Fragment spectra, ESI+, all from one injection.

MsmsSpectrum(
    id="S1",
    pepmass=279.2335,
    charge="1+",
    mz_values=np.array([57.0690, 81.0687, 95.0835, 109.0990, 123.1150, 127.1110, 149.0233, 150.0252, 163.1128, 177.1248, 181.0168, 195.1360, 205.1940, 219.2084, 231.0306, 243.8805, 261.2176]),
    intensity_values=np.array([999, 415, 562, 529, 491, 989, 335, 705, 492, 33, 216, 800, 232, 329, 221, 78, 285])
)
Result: Ion C18H31O2+, likely [M+H]+ of C18H30O2; structure open. Eluted at 5.9 min.
Assigned peaks: m/z 219.2084 C16H27+ (loss of C2H4O2) | m/z 205.1940 C15H25+ (loss of C3H6O2) | m/z 195.1360 C12H19O2+ (loss of C6H12) | m/z 127.1110 C8H15O+ | m/z 123.1150 C9H15+ | m/z 81.0687 C6H9+ | m/z 57.0690 C4H9+

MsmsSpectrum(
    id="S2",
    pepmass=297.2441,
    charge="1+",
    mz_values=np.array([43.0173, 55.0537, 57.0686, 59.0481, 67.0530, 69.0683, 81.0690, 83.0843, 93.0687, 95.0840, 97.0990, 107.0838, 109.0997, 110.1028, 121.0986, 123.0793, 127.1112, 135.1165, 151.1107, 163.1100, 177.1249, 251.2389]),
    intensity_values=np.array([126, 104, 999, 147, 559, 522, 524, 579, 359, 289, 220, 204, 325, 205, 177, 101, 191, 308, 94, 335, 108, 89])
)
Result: Ion C18H33O3+, likely [M+H]+ of C18H32O3; structure open. A better scan would help confirm this. Eluted at 5.9 min.
Assigned peaks: m/z 163.1100 C11H15O+ | m/z 151.1107 C10H15O+ | m/z 135.1165 C10H15+ | m/z 127.1112 C8H15O+ | m/z 123.0793 C8H11O+ | m/z 109.0997 C8H13+ | m/z 107.0838 C8H11+ | m/z 95.0840 C7H11+ | m/z 93.0687 C7H9+ | m/z 83.0843 C6H11+ | m/z 81.0690 C6H9+ | m/z 67.0530 C5H7+ | m/z 59.0481 C3H7O+ | m/z 57.0686 C4H9+ | m/z 55.0537 C4H7+ | m/z 43.0173 C2H3O+

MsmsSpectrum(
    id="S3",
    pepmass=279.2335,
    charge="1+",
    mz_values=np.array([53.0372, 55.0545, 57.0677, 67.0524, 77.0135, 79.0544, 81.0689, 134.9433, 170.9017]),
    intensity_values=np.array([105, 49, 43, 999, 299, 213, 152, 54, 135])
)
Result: Composition C18H31O2+; not identified further. A better scan would help confirm this. Much of the strong signal is not assigned to this ion. Eluted at 5.9 min.

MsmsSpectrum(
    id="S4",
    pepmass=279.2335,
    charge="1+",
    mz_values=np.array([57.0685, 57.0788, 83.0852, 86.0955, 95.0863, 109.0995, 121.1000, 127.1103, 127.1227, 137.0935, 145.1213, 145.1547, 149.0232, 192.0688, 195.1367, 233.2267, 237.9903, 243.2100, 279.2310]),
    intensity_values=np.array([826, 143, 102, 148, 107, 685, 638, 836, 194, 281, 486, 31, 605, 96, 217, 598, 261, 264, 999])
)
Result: Neutral losses: 2 H2O to 243.2100. Low-mass fragments fit 83.0852 C6H11+, 57.0685 C4H9+. Formula: undetermined. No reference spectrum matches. Eluted at 5.9 min.

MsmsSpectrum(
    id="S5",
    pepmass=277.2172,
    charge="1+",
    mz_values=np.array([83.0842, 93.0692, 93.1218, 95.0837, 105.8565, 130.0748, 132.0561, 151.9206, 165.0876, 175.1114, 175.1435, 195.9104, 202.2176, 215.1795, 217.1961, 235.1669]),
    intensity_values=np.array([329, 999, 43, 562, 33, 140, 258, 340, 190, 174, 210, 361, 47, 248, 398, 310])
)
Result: Tentative composition C18H29O2+. Eluted at 5.9 min.

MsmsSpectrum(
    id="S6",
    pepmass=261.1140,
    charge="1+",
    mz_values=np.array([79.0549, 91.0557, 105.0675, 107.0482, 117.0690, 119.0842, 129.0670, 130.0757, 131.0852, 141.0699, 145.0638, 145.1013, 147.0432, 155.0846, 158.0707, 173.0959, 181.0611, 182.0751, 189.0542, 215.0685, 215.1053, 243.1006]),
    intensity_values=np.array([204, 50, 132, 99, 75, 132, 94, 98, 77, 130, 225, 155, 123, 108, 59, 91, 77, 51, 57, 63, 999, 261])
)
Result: Ion C15H17O4+, likely [M+H]+ of C15H16O4; structure open. Eluted at 6.0 min.
Assigned peaks: m/z 243.1006 C15H15O3+ (loss of H2O) | m/z 215.1053 C14H15O2+ (loss of CH2O2) | m/z 215.0685 C13H11O3+ (loss of C2H6O) | m/z 189.0542 C11H9O3+ (loss of C4H8O) | m/z 155.0846 C12H11+ | m/z 147.0432 C9H7O2+ | m/z 145.0638 C10H9O+ | m/z 131.0852 C10H11+ | m/z 119.0842 C9H11+ | m/z 117.0690 C9H9+ | m/z 107.0482 C7H7O+

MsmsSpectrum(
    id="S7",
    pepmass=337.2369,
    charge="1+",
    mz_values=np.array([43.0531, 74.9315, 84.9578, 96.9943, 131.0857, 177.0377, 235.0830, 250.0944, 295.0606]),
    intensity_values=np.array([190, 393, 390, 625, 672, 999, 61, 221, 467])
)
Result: Tentative composition C18H34NaO4+. A better scan would help confirm this. Much of the strong signal is not assigned to this ion. Eluted at 5.9 min.

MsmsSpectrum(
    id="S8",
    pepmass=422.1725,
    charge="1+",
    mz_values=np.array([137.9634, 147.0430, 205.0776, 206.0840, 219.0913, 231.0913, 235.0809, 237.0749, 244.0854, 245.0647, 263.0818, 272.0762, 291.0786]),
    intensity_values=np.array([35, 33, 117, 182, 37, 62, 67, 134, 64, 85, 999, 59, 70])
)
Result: Ion C23H24N3O5+, likely [M+H]+ of C23H23N3O5; structure open. Eluted at 5.9 min.

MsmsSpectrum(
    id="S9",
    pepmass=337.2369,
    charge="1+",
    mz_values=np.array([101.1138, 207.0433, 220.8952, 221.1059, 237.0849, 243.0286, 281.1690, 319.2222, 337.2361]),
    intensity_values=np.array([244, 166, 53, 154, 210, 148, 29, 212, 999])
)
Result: Neutral losses: H2O to 319.2222, C4H8 to 281.1690. Formula: undetermined. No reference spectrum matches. Eluted at 5.9 min.

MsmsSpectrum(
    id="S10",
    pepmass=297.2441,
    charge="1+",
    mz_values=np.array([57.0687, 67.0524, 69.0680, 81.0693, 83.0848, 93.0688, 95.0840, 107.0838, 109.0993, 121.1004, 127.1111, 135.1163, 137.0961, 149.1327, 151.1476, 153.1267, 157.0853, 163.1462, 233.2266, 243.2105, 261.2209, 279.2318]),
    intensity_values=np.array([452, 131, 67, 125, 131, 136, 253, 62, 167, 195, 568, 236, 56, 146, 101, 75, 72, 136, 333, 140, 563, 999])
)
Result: Composition C18H33O3+; not identified further. Eluted at 5.8 min.
Assigned peaks: m/z 261.2209 C18H29O+ (loss of 2 H2O) | m/z 163.1462 C12H19+ | m/z 157.0853 C8H13O3+ | m/z 153.1267 C10H17O+ | m/z 151.1476 C11H19+ | m/z 137.0961 C9H13O+ | m/z 135.1163 C10H15+ | m/z 127.1111 C8H15O+ | m/z 121.1004 C9H13+ | m/z 107.0838 C8H11+ | m/z 95.0840 C7H11+ | m/z 93.0688 C7H9+ | m/z 83.0848 C6H11+ | m/z 81.0693 C6H9+ | m/z 57.0687 C4H9+

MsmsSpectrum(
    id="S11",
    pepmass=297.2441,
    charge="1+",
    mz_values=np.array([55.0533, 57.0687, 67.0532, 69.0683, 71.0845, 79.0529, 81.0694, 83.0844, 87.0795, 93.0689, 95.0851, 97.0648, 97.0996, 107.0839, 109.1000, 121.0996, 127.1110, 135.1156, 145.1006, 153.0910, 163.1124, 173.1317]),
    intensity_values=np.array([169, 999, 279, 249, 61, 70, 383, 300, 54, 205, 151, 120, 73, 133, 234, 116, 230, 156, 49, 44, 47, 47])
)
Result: Ion C18H33O3+, likely [M+H]+ of C18H32O3; structure open. A better scan would help confirm this. Eluted at 5.8 min.
Assigned peaks: m/z 145.1006 C11H13+ | m/z 135.1156 C10H15+ | m/z 127.1110 C8H15O+ | m/z 121.0996 C9H13+ | m/z 109.1000 C8H13+ | m/z 107.0839 C8H11+ | m/z 97.0996 C7H13+ | m/z 97.0648 C6H9O+ | m/z 95.0851 C7H11+ | m/z 93.0689 C7H9+ | m/z 87.0795 C5H11O+ | m/z 83.0844 C6H11+ | m/z 81.0694 C6H9+ | m/z 79.0529 C6H7+ | m/z 71.0845 C5H11+ | m/z 67.0532 C5H7+ | m/z 57.0687 C4H9+ | m/z 55.0533 C4H7+

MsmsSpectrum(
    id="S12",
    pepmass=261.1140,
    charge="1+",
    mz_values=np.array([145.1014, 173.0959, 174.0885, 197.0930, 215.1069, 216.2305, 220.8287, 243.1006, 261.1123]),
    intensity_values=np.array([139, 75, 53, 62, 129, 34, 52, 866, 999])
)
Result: Neutral losses: H2O to 243.1006. Formula: undetermined. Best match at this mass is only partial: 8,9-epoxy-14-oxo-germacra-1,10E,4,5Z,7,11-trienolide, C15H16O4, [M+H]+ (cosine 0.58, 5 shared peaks). Eluted at 6.0 min.

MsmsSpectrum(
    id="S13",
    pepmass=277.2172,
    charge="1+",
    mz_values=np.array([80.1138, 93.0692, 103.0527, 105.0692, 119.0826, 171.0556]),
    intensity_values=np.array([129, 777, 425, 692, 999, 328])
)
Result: Ion C18H29O2+, likely [M+H]+ of C18H28O2; structure open. Eluted at 5.9 min.
Candidates for C18H28O2 [M+H]+, with the chance of each: Phenethyl decanoate, CCCCCCCCCC(=O)OCCc1ccccc1: 0.28 | tricyclo[10.3.3.01,12]octadecane-14,17-dione, O=C1CC23CCCCCCCCCCC2(C1)CC(=O)C3: 0.03 | 18-methyl-1-oxacyclooctadeca-10,12,14-trien-2-one, CC1CCC=CC=CC=CCCCCCCCC(=O)O1: 0.03 | other: 0.66
Assigned peaks: m/z 105.0692 C8H9+ | m/z 103.0527 C8H7+ | m/z 93.0692 C7H9+

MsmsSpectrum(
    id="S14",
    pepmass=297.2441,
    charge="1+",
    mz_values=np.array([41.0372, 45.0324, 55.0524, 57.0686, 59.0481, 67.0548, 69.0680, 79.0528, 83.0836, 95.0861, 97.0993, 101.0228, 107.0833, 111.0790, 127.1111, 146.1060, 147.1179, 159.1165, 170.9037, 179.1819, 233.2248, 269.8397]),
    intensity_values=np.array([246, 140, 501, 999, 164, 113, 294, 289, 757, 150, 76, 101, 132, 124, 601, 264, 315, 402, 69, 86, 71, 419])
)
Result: Composition C18H33O3+; not identified further. Eluted at 5.9 min.

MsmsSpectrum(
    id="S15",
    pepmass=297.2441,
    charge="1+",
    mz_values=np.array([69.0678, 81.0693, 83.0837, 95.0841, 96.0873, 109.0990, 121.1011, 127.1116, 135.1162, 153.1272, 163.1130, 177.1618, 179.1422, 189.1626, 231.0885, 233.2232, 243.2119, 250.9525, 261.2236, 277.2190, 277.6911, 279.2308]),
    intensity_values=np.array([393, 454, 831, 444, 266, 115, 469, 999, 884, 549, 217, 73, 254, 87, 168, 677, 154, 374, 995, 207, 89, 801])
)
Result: Ion C18H33O3+, likely [M+H]+ of C18H32O3; structure open. Eluted at 5.9 min.
Assigned peaks: m/z 279.2308 C18H31O2+ (loss of H2O) | m/z 179.1422 C12H19O+ | m/z 177.1618 C13H21+ | m/z 153.1272 C10H17O+ | m/z 135.1162 C10H15+ | m/z 127.1116 C8H15O+ | m/z 121.1011 C9H13+ | m/z 95.0841 C7H11+ | m/z 81.0693 C6H9+

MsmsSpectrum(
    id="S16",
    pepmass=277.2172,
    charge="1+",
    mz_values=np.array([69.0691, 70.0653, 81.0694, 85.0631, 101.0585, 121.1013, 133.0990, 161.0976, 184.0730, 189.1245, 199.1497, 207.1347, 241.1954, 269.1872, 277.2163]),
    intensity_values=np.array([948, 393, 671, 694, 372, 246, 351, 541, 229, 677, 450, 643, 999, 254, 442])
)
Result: Low-mass fragments fit 81.0694 C6H9+, 70.0653 C4H8N+, 69.0691 C5H9+. Commonly read as 70.0653 (proline immonium), though other structures fit. Formula: undetermined. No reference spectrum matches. Eluted at 5.9 min.

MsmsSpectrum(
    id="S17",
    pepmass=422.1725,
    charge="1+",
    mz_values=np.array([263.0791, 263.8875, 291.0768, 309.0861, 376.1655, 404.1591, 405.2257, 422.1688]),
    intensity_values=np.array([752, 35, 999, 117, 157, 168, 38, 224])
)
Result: Ion C23H24N3O5+, likely [M+H]+ of C23H23N3O5; structure open. A better scan would help confirm this. Eluted at 5.9 min.
Assigned peaks: m/z 422.1688 precursor | m/z 404.1591 C23H22N3O4+ (loss of H2O) | m/z 309.0861 C17H13N2O4+ | m/z 263.0791 C16H11N2O2+

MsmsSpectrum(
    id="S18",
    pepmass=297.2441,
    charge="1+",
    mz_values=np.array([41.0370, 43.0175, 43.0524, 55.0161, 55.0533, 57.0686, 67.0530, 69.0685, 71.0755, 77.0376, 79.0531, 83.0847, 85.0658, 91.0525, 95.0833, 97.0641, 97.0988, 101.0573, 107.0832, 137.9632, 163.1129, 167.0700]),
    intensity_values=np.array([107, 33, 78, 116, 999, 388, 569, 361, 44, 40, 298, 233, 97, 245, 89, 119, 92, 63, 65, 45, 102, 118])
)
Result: A weak lead: FA 18:2;O, C18H32O3, [M+H]+. Eluted at 5.9 min.
Assigned peaks: m/z 97.0641 C6H9O+ | m/z 83.0847 C6H11+ | m/z 79.0531 C6H7+ | m/z 77.0376 C6H5+ | m/z 69.0685 C5H9+ | m/z 67.0530 C5H7+ | m/z 57.0686 C4H9+ | m/z 55.0533 C4H7+

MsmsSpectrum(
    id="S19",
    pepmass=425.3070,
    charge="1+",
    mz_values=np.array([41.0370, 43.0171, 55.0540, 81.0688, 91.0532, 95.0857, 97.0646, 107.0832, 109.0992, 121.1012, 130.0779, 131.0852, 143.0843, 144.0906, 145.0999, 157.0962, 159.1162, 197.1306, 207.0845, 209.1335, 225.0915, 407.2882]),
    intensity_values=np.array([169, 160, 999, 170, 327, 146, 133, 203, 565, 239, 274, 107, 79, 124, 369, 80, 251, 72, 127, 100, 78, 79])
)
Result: Tentative composition C28H41O3+. Eluted at 6.0 min.
Assigned peaks: m/z 197.1306 C15H17+ | m/z 159.1162 C12H15+ | m/z 145.0999 C11H13+ | m/z 143.0843 C11H11+ | m/z 131.0852 C10H11+ | m/z 121.1012 C9H13+ | m/z 97.0646 C6H9O+ | m/z 95.0857 C7H11+ | m/z 91.0532 C7H7+ | m/z 81.0688 C6H9+ | m/z 55.0540 C4H7+ | m/z 43.0171 C2H3O+

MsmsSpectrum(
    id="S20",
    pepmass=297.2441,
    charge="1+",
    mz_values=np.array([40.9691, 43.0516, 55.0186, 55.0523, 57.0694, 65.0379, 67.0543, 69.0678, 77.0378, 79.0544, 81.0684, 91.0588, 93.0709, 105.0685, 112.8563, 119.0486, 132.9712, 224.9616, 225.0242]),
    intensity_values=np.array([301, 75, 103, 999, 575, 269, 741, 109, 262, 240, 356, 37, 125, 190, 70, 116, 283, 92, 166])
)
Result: Composition C18H33O3+; not identified further. A better scan would help confirm this. Eluted at 5.9 min.
Assigned peaks: m/z 119.0486 C8H7O+ | m/z 105.0685 C8H9+ | m/z 81.0684 C6H9+ | m/z 79.0544 C6H7+ | m/z 77.0378 C6H5+ | m/z 67.0543 C5H7+ | m/z 65.0379 C5H5+ | m/z 57.0694 C4H9+

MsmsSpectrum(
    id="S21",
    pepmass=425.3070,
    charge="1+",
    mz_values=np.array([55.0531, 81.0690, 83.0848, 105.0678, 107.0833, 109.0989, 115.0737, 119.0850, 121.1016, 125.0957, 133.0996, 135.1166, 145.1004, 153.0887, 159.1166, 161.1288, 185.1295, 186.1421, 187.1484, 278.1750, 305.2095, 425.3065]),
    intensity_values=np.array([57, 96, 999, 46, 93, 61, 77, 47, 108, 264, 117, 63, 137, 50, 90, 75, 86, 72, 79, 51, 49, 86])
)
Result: Tentative composition C28H41O3+. Eluted at 6.0 min.
Assigned peaks: m/z 425.3065 precursor | m/z 305.2095 C19H29O3+ | m/z 159.1166 C12H15+ | m/z 145.1004 C11H13+ | m/z 135.1166 C10H15+ | m/z 133.0996 C10H13+ | m/z 125.0957 C8H13O+ | m/z 119.0850 C9H11+ | m/z 115.0737 C6H11O2+ | m/z 83.0848 C6H11+ | m/z 81.0690 C6H9+ | m/z 55.0531 C4H7+

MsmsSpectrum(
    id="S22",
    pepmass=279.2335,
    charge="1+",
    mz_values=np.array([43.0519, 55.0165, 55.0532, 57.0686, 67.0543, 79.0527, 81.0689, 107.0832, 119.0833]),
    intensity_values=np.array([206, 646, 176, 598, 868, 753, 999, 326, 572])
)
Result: Ion C18H31O2+, likely [M+H]+ of C18H30O2; structure open. Eluted at 5.9 min.
Assigned peaks: m/z 81.0689 C6H9+ | m/z 79.0527 C6H7+ | m/z 67.0543 C5H7+ | m/z 57.0686 C4H9+ | m/z 55.0532 C4H7+ | m/z 55.0165 C3H3O+

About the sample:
Species: Aspergillus christenseniae
Instrument: 6545 Q-TOF LC/MS
Run details: medium: malt extract autolysate agar (Oxoid); strain: IBT 22043; setting: agar plate screening
Data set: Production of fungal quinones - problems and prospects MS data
